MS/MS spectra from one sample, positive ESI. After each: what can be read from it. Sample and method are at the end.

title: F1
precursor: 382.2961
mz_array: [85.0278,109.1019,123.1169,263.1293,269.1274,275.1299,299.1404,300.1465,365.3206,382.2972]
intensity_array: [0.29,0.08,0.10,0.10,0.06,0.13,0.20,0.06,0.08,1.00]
Ion formula probably C22H40NO4+. RT = 4.3 min

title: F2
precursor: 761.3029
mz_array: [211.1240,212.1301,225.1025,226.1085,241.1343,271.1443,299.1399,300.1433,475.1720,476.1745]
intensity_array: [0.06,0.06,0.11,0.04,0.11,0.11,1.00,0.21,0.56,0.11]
ann: ["C14H15N2+",null,"C14H13N2O+",null,"C15H17N2O+","C16H19N2O2+","C17H19N2O3+",null,"C23H27N2O9+",null]
Ion formula probably C39H45N4O12+. Estimated probability 0.61. RT = 4.2 min.
Candidates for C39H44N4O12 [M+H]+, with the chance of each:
- Bilirubin glucuronide, C=CC1=C(C)C(=Cc2[nH]c(Cc3[nH]c(C=C4NC(=O)C(C)=C4C=C)c(C)c3CCC(=O)O)c(CCC(=O)OC3OC(C(=O)O)C(O)C(O)C3O)c2C)NC1=O: 0.16
- C=CC1=C(C)C(=Cc2[nH]c(Cc3c(CCC(=O)O)c(C)c(C=C4NC(=O)C(C)=C4C=C)n3C3OC(C(=O)O)C(O)C(O)C3O)c(CCC(=O)O)c2C)NC1=O (in silico): 0.06
- mono(glucosyluronic acid)bilirubin, C=CC1=C(C)C(=Cc2[nH]c(Cc3[nH]c(C=C4NC(=O)C(C)=C4C=C)c(C)c3CCC(=O)OC3OC(C(=O)O)C(O)C(O)C3O)c(CCC(=O)O)c2C)NC1=O: 0.05
- C=CC1=C(C)C(=Cc2[nH]c(Cc3[nH]c(C=C4NC(=O)C(C)=C4C=C)c(C)c3CCC(=O)O)c(CCC(=O)OC3C(O)C(O)OC(C(=O)O)C3O)c2C)NC1=O: 0.03
- not listed: 0.70

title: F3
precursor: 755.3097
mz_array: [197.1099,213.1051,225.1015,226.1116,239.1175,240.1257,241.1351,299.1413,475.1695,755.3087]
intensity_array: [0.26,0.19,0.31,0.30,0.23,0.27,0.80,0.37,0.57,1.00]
No confident formula. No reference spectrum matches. RT = 4.2 min

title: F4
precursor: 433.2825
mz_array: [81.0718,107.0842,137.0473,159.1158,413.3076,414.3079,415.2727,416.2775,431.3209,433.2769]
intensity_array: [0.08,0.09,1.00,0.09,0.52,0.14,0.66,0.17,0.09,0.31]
No confident formula. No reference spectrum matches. RT = 4.2 min

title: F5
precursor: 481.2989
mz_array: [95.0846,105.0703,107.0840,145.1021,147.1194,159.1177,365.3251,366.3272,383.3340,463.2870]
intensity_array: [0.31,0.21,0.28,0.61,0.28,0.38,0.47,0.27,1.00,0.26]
Ion formula probably C27H45O5S+. The call may need more than this one scan. RT = 4.2 min

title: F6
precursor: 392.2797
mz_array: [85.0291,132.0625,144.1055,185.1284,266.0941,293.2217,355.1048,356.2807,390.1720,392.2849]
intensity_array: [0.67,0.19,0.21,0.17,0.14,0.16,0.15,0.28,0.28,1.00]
Small ions: 85.0291 C4H5O2+. No confident formula. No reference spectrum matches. RT = 4.3 min

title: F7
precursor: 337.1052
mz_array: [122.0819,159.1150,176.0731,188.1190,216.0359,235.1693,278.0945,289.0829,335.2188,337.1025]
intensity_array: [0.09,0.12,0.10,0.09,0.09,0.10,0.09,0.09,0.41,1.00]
Small ions: 122.0819 C4H12NO3+. No confident formula. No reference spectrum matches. RT = 4.2 min

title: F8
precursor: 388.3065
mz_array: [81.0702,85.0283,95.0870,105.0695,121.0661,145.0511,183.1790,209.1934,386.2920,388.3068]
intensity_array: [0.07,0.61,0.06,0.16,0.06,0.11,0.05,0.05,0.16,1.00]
ann: ["C6H9+","C4H5O2+",null,"C8H9+",null,null,null,null,null,"C21H42NO5+ (precursor)"]
Ion formula probably C21H42NO5+. Estimated probability 0.55. RT = 4.2 min

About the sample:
Source: Homo sapiens
Acquired on: maXis
Study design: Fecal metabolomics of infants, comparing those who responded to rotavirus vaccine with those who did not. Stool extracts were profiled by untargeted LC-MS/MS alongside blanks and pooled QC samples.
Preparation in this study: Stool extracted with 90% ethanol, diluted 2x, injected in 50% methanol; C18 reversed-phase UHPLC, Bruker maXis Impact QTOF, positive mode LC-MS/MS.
Cesarean delivery: No
Extract: 90% ethanol
Treatment: antibiotic use: Never
Clinical group: rotavirus vaccine responder
Material: stool
Project: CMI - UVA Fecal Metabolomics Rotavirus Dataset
Keywords: CMI, GNPS, Fecal, Metabolomics
